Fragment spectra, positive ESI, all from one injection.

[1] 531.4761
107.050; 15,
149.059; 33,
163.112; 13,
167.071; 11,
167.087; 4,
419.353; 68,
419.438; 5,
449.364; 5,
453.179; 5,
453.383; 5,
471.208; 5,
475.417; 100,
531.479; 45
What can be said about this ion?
[M+H]+ of C35H62O3; probably Irganox 1076, CCCCCCCCCCCCCCCCCCOC(=O)CCc1cc(C(C)(C)C)c(O)c(C(C)(C)C)c1 or a near isomer. Estimated probability 0.76. Observed at 496 s.
Candidates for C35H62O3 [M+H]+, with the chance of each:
- Irganox 1076, CCCCCCCCCCCCCCCCCCOC(=O)CCc1cc(C(C)(C)C)c(O)c(C(C)(C)C)c1 (0.76)
- something else (0.24)
Peak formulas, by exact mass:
- 107.050 C7H7O+
- 149.059 C9H9O2+
- 163.112 C11H15O+
- 167.071 C9H11O3+
- 419.353 C27H47O3+
- 475.417 C31H55O3+
- 531.479 C35H63O3+ (precursor)

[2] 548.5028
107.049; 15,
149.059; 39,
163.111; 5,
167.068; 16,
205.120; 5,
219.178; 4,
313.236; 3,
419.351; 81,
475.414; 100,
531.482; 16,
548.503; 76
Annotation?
[M+NH4]+ of C35H62O3; probably Irganox 1076, CCCCCCCCCCCCCCCCCCOC(=O)CCc1cc(C(C)(C)C)c(O)c(C(C)(C)C)c1 or a near isomer. Estimated probability 0.87. Observed at 515 s.
Candidates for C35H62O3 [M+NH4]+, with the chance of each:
- Irganox 1076, CCCCCCCCCCCCCCCCCCOC(=O)CCc1cc(C(C)(C)C)c(O)c(C(C)(C)C)c1 (0.39)
- octadecyl 3-(2,3-ditert-butyl-4-hydroxyphenyl)propanoate, CCCCCCCCCCCCCCCCCCOC(=O)CCc1ccc(O)c(C(C)(C)C)c1C(C)(C)C (0.03)
- something else (0.58)
Peak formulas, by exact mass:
- 107.049 C7H7O+
- 149.059 C9H9O2+
- 163.111 C11H15O+
- 419.351 C27H47O3+
- 475.414 C31H55O3+
- 548.503 C35H66NO3+ (precursor)

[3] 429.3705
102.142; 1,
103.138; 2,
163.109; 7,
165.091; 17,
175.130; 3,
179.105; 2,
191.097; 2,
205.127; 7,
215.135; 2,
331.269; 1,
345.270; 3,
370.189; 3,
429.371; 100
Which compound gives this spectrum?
Tentative composition C29H49O2+. This scan alone may not settle the call. Observed at 486 s.

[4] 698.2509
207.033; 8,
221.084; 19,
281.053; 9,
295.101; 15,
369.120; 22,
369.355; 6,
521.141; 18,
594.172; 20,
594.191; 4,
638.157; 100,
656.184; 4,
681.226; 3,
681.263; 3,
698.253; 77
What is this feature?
Reads as siloxane background ion. This scan alone may not settle the call. Estimated probability 0.93. Observed at 526 s.

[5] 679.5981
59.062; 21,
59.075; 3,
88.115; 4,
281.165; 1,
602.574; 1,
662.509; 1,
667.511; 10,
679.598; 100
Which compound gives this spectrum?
Ion formula C41H79N2O5+; adduct and structure open. This ion alone may not settle the call. Observed at 487 s.

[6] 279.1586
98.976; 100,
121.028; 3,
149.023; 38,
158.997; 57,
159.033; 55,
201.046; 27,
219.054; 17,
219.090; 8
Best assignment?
Likely calcium adduct ion: CaC10H27N2O4+. Estimated probability 0.73. Observed at 480 s.

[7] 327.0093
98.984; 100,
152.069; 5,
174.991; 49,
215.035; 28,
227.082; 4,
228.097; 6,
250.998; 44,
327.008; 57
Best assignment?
Tentative composition C9H19Cl3O4P+. This scan alone may not settle the call. Observed at 473 s.

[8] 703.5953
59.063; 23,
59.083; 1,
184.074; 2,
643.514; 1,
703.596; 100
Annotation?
Tentative composition C43H79N2O5+. This ion alone may not settle the call. Observed at 489 s.

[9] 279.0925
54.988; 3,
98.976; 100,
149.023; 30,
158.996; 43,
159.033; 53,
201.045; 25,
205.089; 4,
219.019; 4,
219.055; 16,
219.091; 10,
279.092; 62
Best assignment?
Ion formula C18H16OP+; adduct and structure open. Some main peaks are unassigned, so the spectrum may be mixed. Observed at 471 s.

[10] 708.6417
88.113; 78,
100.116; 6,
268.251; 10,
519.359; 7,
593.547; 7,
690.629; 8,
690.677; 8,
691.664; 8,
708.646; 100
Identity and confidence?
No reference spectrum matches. Formula: undetermined. Precursor loses H2O to 690.629. By mass alone: 88.113 C5H14N+. Observed at 489 s.

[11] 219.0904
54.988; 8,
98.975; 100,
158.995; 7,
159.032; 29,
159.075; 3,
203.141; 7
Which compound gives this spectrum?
Reads as metal adduct ion. Estimated probability 0.71. Observed at 486 s.

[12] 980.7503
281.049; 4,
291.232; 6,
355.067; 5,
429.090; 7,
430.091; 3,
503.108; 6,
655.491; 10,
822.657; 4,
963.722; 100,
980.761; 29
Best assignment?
Tentative composition C58H103NNaO9+. This ion alone may not settle the call. Estimated probability 0.78. Observed at 583 s.
Peak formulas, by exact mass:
- 291.232 C19H31O2+
- 963.722 C58H100NaO9+
- 980.761 C58H103NNaO9+ (precursor)

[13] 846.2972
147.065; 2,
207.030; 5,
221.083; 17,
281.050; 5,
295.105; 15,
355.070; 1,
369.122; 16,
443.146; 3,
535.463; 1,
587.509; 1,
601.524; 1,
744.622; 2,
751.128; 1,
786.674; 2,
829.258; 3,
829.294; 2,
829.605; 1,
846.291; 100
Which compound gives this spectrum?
Reads as siloxane background ion. Estimated probability 0.95. Observed at 570 s.

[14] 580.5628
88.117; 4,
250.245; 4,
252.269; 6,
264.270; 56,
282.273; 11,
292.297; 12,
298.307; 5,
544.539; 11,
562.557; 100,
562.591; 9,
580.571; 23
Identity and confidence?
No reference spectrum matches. Tentative formulas, best first: C37H74NO3+ (48% of fragment height). Observed at 466 s.

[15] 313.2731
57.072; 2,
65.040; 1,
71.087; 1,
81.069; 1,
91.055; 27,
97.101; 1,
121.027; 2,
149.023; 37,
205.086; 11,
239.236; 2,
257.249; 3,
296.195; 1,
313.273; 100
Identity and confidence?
Ion formula C19H37O3+; adduct and structure open. May be an in-source fragment. Observed at 475 s.

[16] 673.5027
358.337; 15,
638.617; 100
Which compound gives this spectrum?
Reads as inorganic or metal-containing ion. Estimated probability 0.80. Observed at 558 s.

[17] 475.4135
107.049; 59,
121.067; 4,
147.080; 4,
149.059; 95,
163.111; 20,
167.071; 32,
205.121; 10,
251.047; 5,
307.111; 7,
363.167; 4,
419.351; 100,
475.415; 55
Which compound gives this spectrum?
Tentatively octadecyl 3-(3-tert-butyl-4-hydroxyphenyl)propanoate, CCCCCCCCCCCCCCCCCCOC(=O)CCc1ccc(O)c(C(C)(C)C)c1 or a related isomer (C31H54O3, [M+H]+). Class: Fatty Acyls. Estimated probability 0.58. Observed at 493 s.
Candidates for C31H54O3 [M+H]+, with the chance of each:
- octadecyl 3-(3-tert-butyl-4-hydroxyphenyl)propanoate, CCCCCCCCCCCCCCCCCCOC(=O)CCc1ccc(O)c(C(C)(C)C)c1 (0.58)
- tetradecyl 3-(3,5-ditert-butyl-4-hydroxyphenyl)propanoate, CCCCCCCCCCCCCCOC(=O)CCc1cc(C(C)(C)C)c(O)c(C(C)(C)C)c1 (0.06)
- octadecan-2-yl 3-(3-tert-butyl-4-hydroxyphenyl)propanoate, CCCCCCCCCCCCCCCCC(C)OC(=O)CCc1ccc(O)c(C(C)(C)C)c1 (0.04)
- octadecyl 3-(2-tert-butyl-4-hydroxyphenyl)propanoate, CCCCCCCCCCCCCCCCCCOC(=O)CCc1ccc(O)cc1C(C)(C)C (0.04)
- something else (0.28)
Peak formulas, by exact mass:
- 107.049 C7H7O+
- 147.080 C10H11O+
- 149.059 C9H9O2+
- 163.111 C11H15O+
- 167.071 C9H11O3+
- 419.351 C27H47O3+
- 475.415 C31H55O3+ (precursor)

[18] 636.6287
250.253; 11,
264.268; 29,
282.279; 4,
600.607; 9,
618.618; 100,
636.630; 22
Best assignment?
Tentatively the lipid Cer 41:1;O2 (C41H81NO3, [M+H]+). Estimated probability 0.55. Observed at 525 s.
Peak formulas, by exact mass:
- 250.253 C17H32N+
- 264.268 C18H34N+
- 282.279 C18H36NO+
- 600.607 C41H78NO+
- 618.618 C41H80NO2+
- 636.630 C41H82NO3+ (precursor)

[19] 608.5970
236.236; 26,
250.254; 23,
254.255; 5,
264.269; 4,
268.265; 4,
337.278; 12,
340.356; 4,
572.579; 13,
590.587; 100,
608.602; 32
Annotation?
Tentatively the lipid Cer 39:1;O2 (C39H77NO3, [M+H]+). Estimated probability 0.60. Observed at 497 s.
Peak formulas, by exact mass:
- 236.236 C16H30N+
- 250.254 C17H32N+
- 264.269 C18H34N+
- 572.579 C39H74NO+
- 590.587 C39H76NO2+
- 608.602 C39H78NO3+ (precursor)

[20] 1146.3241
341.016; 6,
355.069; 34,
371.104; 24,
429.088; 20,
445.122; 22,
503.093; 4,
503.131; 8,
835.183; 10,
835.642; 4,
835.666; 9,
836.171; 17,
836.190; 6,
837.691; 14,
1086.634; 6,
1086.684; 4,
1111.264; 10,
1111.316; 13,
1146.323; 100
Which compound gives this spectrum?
Reads as siloxane background ion. This scan alone may not settle the call. Estimated probability 0.93. Observed at 488 s.

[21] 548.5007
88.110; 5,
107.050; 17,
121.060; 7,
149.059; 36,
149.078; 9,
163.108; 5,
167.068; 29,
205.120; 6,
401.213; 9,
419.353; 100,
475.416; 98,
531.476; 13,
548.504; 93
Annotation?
[M+NH4]+ of C35H62O3; probably Irganox 1076, CCCCCCCCCCCCCCCCCCOC(=O)CCc1cc(C(C)(C)C)c(O)c(C(C)(C)C)c1 or a near isomer. Class: Fatty Acyls. Estimated probability 0.87. Observed at 571 s.
Candidates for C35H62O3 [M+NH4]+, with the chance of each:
- Irganox 1076, CCCCCCCCCCCCCCCCCCOC(=O)CCc1cc(C(C)(C)C)c(O)c(C(C)(C)C)c1 (0.38)
- octadecyl 3-(2,3-ditert-butyl-4-hydroxyphenyl)propanoate, CCCCCCCCCCCCCCCCCCOC(=O)CCc1ccc(O)c(C(C)(C)C)c1C(C)(C)C (0.03)
- something else (0.59)
Peak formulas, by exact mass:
- 107.050 C7H7O+
- 149.059 C9H9O2+
- 419.353 C27H47O3+
- 475.416 C31H55O3+
- 531.476 C35H63O3+
- 548.504 C35H66NO3+ (precursor)

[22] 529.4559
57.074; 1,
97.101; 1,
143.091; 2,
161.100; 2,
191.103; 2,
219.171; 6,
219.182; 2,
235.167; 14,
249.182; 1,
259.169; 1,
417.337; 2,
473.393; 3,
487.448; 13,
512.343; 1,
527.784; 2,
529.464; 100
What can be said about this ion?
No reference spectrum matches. Formula: undetermined. Precursor loses C4H8 to 473.393. By mass alone: 97.101 C7H13+. Observed at 496 s.

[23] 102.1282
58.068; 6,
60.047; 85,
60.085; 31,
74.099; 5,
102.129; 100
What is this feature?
Tentative composition C6H16N+. Observed at 485 s.

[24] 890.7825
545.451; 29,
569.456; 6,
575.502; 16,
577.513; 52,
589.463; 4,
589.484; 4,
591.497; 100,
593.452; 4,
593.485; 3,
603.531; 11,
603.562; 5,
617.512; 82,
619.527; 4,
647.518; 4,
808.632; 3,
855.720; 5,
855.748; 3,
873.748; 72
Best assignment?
Tentative composition C55H104NO7+. Observed at 578 s.
Peak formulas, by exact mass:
- 575.502 C37H67O4+
- 589.484 C37H65O5+
- 591.497 C37H67O5+
- 603.531 C39H71O4+
- 617.512 C39H69O5+
- 873.748 C55H101O7+

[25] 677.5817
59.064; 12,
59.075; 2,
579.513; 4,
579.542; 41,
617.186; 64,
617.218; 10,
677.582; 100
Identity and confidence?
Tentative composition C41H77N2O5+. This ion alone may not settle the call. Observed at 467 s.

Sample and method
Species: Homo sapiens
Run details: material: plasma
Dataset: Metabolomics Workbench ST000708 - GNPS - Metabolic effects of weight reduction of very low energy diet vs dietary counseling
